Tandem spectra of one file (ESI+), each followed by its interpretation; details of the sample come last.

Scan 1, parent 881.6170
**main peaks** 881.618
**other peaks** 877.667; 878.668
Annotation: Tentative composition C44H90NaO15+. This ion alone may not settle the call. RT 455 s.

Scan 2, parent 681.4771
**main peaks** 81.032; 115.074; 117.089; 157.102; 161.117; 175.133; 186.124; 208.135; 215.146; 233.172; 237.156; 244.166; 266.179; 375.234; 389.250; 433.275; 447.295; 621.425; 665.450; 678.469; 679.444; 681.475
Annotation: Fragments with one fitting formula: 161.117 C8H17O3+. RT 455 s.

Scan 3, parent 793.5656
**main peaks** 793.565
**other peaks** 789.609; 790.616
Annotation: Tentative composition C40H82NaO13+. This ion alone may not settle the call. RT 456 s.

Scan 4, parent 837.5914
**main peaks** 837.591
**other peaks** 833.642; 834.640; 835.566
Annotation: Tentative composition C42H86NaO14+. This ion alone may not settle the call. RT 456 s.

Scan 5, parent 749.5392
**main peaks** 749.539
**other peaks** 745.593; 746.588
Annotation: Tentative composition C38H78NaO12+. This ion alone may not settle the call. RT 457 s.

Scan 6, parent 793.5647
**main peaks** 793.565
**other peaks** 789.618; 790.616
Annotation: Tentative composition C40H82NaO13+. This ion alone may not settle the call. RT 457 s.

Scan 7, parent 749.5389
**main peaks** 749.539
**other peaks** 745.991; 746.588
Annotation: Tentative composition C38H78NaO12+. This ion alone may not settle the call. RT 458 s.

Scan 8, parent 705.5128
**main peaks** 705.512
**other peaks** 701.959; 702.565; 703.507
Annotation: Tentative composition C36H74NaO11+. This ion alone may not settle the call. RT 458 s.

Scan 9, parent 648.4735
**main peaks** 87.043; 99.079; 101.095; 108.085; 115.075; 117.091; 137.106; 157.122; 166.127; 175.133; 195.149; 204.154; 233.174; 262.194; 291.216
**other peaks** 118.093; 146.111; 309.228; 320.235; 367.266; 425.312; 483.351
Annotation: Fragments with one fitting formula: 157.122 C9H17O2+, 117.091 C6H13O2+, 87.043 C4H7O2+. RT 459 s.

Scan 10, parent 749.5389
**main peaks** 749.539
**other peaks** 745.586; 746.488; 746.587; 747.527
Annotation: Tentative composition C38H78NaO12+. This ion alone may not settle the call. RT 459 s.

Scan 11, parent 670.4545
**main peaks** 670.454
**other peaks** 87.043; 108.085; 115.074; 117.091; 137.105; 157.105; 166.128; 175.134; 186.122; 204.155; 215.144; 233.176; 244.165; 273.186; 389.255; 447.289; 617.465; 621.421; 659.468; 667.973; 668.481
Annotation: Fragments with one fitting formula: 117.091 C6H13O2+. RT 459 s.

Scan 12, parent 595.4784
**main peaks** 89.059; 133.085; 177.112; 313.315; 357.337 [C22H45O3+]; 371.230; 595.480 [precursor]
**other peaks** 85.100; 111.118; 117.090; 134.089; 141.161; 155.178 [C11H23+]; 178.117; 225.258 [C16H33+]; 269.285 [C18H37O+]; 314.314; 372.231; 551.449 [C30H63O8+ (C2H4O lost)]; 591.890; 592.391; 593.403
Annotation: Ion C32H67O9+, likely [M+H]+ of C32H66O9; structure open. Likely class: Organooxygen compounds. RT 462 s.
Possible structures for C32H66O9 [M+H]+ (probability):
CCCCCCCCCCCCCCCCOCCOCCOCCOCCOCCOCCOCCOCCO (0.35)
other (0.65)

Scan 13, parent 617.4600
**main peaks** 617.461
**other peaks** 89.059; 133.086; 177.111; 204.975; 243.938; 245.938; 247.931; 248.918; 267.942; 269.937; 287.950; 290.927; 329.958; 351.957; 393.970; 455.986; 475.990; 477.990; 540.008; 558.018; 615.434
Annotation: Tentative composition C32H66NaO9+. This ion alone may not settle the call. RT 463 s.

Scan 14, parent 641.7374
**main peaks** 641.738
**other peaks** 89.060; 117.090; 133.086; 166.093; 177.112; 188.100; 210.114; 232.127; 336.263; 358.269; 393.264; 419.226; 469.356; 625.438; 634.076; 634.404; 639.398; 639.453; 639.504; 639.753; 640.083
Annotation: Fragments with one fitting formula: 133.086 C6H13O3+, 89.060 C4H9O2+. RT 464 s.

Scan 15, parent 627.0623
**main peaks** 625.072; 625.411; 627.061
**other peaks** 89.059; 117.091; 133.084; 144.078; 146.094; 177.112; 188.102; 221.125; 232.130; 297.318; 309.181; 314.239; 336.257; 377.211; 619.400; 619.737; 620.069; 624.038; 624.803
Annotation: Fragments with one fitting formula: 117.091 C6H13O2+, 89.059 C4H9O2+. RT 465 s.

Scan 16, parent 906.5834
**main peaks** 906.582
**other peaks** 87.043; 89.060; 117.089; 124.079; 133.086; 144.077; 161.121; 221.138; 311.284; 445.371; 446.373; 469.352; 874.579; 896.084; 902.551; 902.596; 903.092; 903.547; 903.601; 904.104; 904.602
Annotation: Fragments with one fitting formula: 133.086 C6H13O3+, 89.060 C4H9O2+, 87.043 C4H7O2+. RT 465 s.

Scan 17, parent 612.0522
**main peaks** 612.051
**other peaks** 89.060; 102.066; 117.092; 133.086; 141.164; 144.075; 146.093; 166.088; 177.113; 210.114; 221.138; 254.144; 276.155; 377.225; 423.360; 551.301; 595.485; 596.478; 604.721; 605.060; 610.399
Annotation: Fragments with one fitting formula: 141.164 C10H21+, 133.086 C6H13O3+, 102.066 C3H8N3O+, 89.060 C4H9O2+. RT 466 s.

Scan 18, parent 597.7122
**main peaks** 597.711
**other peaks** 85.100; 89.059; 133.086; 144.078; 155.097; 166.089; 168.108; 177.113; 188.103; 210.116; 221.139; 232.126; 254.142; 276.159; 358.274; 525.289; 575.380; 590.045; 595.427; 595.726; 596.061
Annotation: Fragments with one fitting formula: 133.086 C6H13O3+, 89.059 C4H9O2+. RT 467 s.

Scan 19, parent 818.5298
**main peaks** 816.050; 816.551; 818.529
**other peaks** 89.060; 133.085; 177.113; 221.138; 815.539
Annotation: Tentative composition C46H77NO9P+. This scan alone may not settle the call. RT 469 s.

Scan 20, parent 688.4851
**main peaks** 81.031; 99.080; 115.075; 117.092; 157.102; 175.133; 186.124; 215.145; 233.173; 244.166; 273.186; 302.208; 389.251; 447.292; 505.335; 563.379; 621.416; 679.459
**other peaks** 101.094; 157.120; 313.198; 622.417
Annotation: Fragments with one fitting formula: 117.092 C6H13O2+, 115.075 C6H11O2+, 99.080 C6H11O+. RT 469 s.

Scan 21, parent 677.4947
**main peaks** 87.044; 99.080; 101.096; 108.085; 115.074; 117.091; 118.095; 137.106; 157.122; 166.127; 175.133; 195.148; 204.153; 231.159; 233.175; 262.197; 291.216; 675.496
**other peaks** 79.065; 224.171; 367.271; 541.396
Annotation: Fragments with one fitting formula: 99.080 C6H11O+, 87.044 C4H7O2+. RT 469 s.

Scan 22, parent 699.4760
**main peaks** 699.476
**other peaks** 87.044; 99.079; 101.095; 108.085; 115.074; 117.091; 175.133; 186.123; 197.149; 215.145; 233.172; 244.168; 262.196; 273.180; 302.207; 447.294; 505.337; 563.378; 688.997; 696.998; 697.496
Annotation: Fragments with one fitting formula: 117.091 C6H13O2+, 87.044 C4H7O2+. RT 469 s.
